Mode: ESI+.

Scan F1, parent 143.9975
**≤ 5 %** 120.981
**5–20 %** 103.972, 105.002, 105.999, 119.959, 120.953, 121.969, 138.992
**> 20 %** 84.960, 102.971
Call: Reads as inorganic or metal-containing ion. Estimated probability 0.80. Retention time: 115 s.

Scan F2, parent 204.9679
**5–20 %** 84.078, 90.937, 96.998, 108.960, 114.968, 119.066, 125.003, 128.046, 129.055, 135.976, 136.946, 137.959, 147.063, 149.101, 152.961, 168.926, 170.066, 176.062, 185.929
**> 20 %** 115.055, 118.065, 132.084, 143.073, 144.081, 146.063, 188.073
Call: No annotation. Retention time: 115 s.

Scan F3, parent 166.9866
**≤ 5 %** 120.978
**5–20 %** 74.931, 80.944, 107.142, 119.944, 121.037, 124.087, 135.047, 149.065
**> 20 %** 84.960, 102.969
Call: Reads as inorganic or metal-containing ion. Estimated probability 0.80. Retention time: 125 s.

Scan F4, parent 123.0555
**≤ 5 %** 78.032, 99.002, 106.063, 108.935
**> 20 %** 80.049 [C5H6N+ (HNCO lost)], 96.043 [C5H6NO+ (HCN lost)], 123.056 [C6H7N2O+ (precursor)]
Call: [M+H]+ of C6H6N2O, probably Nicotinamide, NC(=O)c1cccnc1. Likely class: Pyridines and derivatives. Estimated probability 0.88. Retention time: 126 s.
Chance of each structure for C6H6N2O [M+H]+: Nicotinamide, NC(=O)c1cccnc1 0.88 | something else 0.12

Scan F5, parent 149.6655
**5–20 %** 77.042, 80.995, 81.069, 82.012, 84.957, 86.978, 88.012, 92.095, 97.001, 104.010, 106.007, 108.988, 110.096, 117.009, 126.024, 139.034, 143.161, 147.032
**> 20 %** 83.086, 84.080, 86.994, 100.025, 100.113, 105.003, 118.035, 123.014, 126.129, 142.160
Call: No annotation. Retention time: 132 s.

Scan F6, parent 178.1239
**≤ 5 %** 88.033, 120.054, 122.036, 135.004, 136.936
**> 20 %** 91.054 [C7H7+ (C4H9NO lost)], 119.050 [C8H7O+ (C3H9N lost)], 178.123 [C11H16NO+ (precursor)]
Call: Ion formula C11H16NO+; adduct and structure open. This scan alone may not settle the call. Estimated probability 0.91. Retention time: 132 s.
Chance of each structure for C11H16NO [M]+: (2-formylphenyl)methyl-trimethylazanium, C[N+](C)(C)Cc1ccccc1C=O 0.16 | trimethyl(phenacyl)azanium, C[N+](C)(C)CC(=O)c1ccccc1 0.14 | trimethyl-(4-methylbenzoyl)azanium, Cc1ccc(C(=O)[N+](C)(C)C)cc1 0.09 | something else 0.61

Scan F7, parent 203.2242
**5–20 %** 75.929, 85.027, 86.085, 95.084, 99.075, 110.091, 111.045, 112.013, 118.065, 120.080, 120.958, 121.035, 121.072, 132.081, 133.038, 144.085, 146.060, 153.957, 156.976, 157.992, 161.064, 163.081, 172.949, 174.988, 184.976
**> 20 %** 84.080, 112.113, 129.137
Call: Ion formula C10H27N4+; adduct and structure open. This scan alone may not settle the call. Some main peaks are unassigned, so the spectrum may be mixed. Retention time: 132 s.

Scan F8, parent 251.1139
**≤ 5 %** 79.054, 82.009, 85.063, 93.058, 97.007, 120.034, 124.992, 134.059, 135.087, 147.060, 148.110, 158.087, 180.132, 183.985, 204.139
**5–20 %** 81.068, 84.081 [C5H10N+], 86.094, 97.062, 110.033, 112.084, 119.038, 138.054 [C7H8NO2+], 160.107, 177.079, 251.115 [C11H15N4O3+ (precursor)]
**> 20 %** 136.062, 137.046 [C5H5N4O+]
Call: C11H15N4O3+; most likely C11H14N4O3 as [M+H]+. No structure assigned. Estimated probability 0.85. Retention time: 135 s.

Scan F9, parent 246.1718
**5–20 %** 82.076, 86.098, 87.030, 89.965, 93.069 [C7H9+], 103.076 [C5H11O2+], 109.104, 117.071 [C9H9+], 123.051, 124.087, 131.084, 134.033, 134.050, 139.028, 142.079, 144.100, 152.045, 159.060, 165.072, 180.052, 186.087, 186.114 [C9H16NO3+ (C3H8O lost)], 228.135, 230.122
**> 20 %** 84.082 [C5H10N+], 85.029 [C4H5O2+], 123.081 [C8H11O+], 246.172 [C12H24NO4+ (precursor)]
Call: Tentative composition C12H24NO4+. Estimated probability 0.61. Retention time: 137 s.

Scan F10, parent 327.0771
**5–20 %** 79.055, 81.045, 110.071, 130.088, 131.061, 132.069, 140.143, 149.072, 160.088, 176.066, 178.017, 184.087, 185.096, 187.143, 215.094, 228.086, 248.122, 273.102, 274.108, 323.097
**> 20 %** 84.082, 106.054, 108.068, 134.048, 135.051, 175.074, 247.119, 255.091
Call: Formula candidates: C12H15N4O5S+ (90% of fragment height). Losses from the precursor: SO3 to 247.119. By mass alone: 130.088 C6H12NO2+, 84.082 C5H10N+, 81.045 C4H5N2+, 79.055 C6H7+. Retention time: 138 s.

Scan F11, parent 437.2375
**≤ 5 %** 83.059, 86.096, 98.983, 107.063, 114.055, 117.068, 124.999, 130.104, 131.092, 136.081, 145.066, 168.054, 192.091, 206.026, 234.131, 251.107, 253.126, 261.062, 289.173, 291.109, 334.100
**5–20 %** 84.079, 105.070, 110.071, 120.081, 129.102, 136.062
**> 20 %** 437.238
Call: By mass alone: 120.081 C8H10N+, 105.070 C8H9+, 86.096 C5H12N+. Retention time: 138 s.

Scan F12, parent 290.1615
**5–20 %** 84.083, 85.029 [C4H5O2+], 92.059, 99.043, 106.072, 123.054, 127.047, 134.088, 138.052, 139.024 [C3H7O6+], 147.016, 150.052, 151.078, 169.089, 170.081 [C8H12NO3+], 170.139, 192.068, 202.166, 225.105, 235.128, 262.183, 271.189, 288.197
**> 20 %** 80.050 [C5H6N+], 97.063, 123.081 [C8H11O+], 136.061 [C4H10NO4+], 137.045 [C4H9O5+]
Call: Tentative composition C13H24NO6+. This scan alone may not settle the call. Estimated probability 0.79. Retention time: 139 s.

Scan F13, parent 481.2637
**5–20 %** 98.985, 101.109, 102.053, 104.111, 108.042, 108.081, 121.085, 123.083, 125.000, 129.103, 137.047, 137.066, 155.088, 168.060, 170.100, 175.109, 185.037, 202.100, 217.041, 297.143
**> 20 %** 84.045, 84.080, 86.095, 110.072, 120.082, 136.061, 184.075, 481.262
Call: By mass alone: 108.081 C7H10N+, 86.095 C5H12N+, 84.080 C5H10N+, 84.045 C4H6NO+. Retention time: 139 s.

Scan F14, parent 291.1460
**≤ 5 %** 96.047, 111.083, 116.060, 119.031, 138.043, 140.115, 157.021, 213.170, 257.144
**5–20 %** 85.028 [C4H5O2+], 95.083, 97.065 [C6H9O+], 101.058, 109.066, 109.103, 110.035 [C4H4N3O+], 121.102 [C9H13+], 123.080 [C8H11O+], 291.147 [C14H19N4O3+ (precursor)]
**> 20 %** 136.062, 137.046 [C5H5N4O+]
Call: C14H19N4O3+; most likely C14H18N4O3 as [M+H]+. No structure assigned. Estimated probability 0.86. Retention time: 140 s.

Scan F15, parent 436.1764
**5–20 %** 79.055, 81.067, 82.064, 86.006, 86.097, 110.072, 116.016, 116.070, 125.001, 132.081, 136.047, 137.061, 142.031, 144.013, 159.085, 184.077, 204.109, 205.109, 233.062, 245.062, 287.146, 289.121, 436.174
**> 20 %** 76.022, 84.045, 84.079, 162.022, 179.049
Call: By mass alone: 132.081 C9H10N+, 116.070 C5H10NO2+, 86.097 C5H12N+, 84.045 C4H6NO+, 79.055 C6H7+. Retention time: 141 s.

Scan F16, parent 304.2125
**5–20 %** 76.026, 80.055, 81.069 [C6H9+], 84.042, 84.079, 91.056, 110.071, 115.074, 121.064 [C8H9O+], 121.092, 123.086, 125.100, 134.097 [C9H12N+], 135.044 [C8H7O2+], 135.115, 145.052, 149.097 [C10H13O+], 150.971, 160.075 [C10H10NO+], 163.127, 184.085, 234.164, 244.127, 253.113, 284.095, 302.206
**> 20 %** 85.027 [C4H5O2+], 304.209
Call: Ion formula C15H30NO5+; adduct and structure open. Likely class: Fatty Acyls. This scan alone may not settle the call. Estimated probability 0.93. Retention time: 142 s.

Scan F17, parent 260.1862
**5–20 %** 77.041, 79.054 [C6H7+], 81.057, 84.989, 85.067, 93.045, 93.069 [C7H9+], 96.080 [C6H10N+], 100.036, 115.039 [C5H7O3+], 120.083, 131.074, 132.072, 159.084, 162.090, 163.065, 169.090, 170.093, 187.108, 222.119
**> 20 %** 84.081 [C5H10N+], 85.028 [C4H5O2+], 91.054 [C7H7+], 95.085 [C7H11+], 107.086 [C8H11+], 123.087, 154.968, 200.201
Call: Tentative composition C13H26NO4+. Estimated probability 0.59. Retention time: 142 s.

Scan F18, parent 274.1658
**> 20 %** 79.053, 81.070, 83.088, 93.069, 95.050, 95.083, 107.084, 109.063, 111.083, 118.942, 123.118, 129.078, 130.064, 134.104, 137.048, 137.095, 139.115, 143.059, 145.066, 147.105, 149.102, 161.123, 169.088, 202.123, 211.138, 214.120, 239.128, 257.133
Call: Losses from the precursor: H2O + NH3 to 239.128. By mass alone: 123.118 C9H15+. Retention time: 145 s.

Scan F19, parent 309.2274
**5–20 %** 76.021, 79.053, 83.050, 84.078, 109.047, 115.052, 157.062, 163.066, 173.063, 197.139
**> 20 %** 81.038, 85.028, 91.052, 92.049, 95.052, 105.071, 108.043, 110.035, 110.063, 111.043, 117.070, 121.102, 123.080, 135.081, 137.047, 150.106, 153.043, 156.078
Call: Tentative composition C15H33O6+. This spectrum alone may not be enough to confirm it. Some main peaks are unassigned, so the spectrum may be mixed. Retention time: 145 s.

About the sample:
Organism or sample type: Mus musculus
Instrument: maXis
Preparation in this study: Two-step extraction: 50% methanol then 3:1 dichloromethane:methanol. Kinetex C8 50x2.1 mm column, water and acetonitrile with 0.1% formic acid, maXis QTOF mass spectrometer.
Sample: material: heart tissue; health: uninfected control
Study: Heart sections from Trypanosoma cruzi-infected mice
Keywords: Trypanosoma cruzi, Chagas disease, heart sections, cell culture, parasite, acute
